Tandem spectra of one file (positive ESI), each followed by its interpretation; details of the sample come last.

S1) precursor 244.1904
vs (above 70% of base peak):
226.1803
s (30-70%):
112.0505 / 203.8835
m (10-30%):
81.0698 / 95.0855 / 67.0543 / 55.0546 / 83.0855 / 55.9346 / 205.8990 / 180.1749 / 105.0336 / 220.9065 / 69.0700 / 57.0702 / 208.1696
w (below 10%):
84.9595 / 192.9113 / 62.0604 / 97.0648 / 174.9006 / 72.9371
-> C13H26NO3+; most likely C13H25NO3 as [M+H]+. No structure assigned. Estimated probability 0.81. It comes off at 6.6 min.
Peak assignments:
55.0546 C4H7+
57.0702 C4H9+
62.0604 C2H8NO+
67.0543 C5H7+
69.0700 C5H9+
81.0698 C6H9+
83.0855 C6H11+
95.0855 C7H11+
97.0648 C6H9O+
105.0336 C7H5O+
180.1749 C12H22N+ loss of CH2O2 + H2O
208.1696 C13H22NO+ loss of 2 H2O
226.1803 C13H24NO2+ loss of H2O

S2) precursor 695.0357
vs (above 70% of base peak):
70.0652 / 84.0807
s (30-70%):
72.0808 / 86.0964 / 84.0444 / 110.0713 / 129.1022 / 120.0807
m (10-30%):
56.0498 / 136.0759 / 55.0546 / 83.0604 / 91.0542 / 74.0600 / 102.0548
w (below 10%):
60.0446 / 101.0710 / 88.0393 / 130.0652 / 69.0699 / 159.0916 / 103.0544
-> Low-mass fragments fit 159.0916 C10H11N2+, 136.0759 C8H10NO+, 130.0652 C9H8N+, 129.1022 C6H13N2O+, 120.0807 C8H10N+, 110.0713 C5H8N3+, 103.0544 C8H7+, 102.0548 C4H8NO2+, 101.0710 C4H9N2O+, 91.0542 C7H7+, 88.0393 C3H6NO2+, 86.0964 C5H12N+, 84.0807 C5H10N+, 84.0444 C4H6NO+, 83.0604 C4H7N2+, 74.0600 C3H8NO+, 72.0808 C4H10N+, 70.0652 C4H8N+, 69.0699 C5H9+, 60.0446 C2H6NO+, 56.0498 C3H6N+, 55.0546 C4H7+. Possible markers: 136.0759 (tyrosine immonium), 120.0807 (phenylalanine immonium), 110.0713 (histidine immonium). It comes off at 6.0 min.

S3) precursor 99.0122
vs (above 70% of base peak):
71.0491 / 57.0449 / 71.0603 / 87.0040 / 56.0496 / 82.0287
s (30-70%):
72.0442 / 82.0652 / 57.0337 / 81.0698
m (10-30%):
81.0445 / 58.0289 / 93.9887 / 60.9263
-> Unassigned. It comes off at 6.2 min.

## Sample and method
Mass spectrometer: Q Exactive
Study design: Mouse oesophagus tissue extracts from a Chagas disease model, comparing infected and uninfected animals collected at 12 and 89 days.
Method: Q Exactive, positive mode, ddMS2
Run type: blank
Data set: Mice GIMap Oesophagus Positive
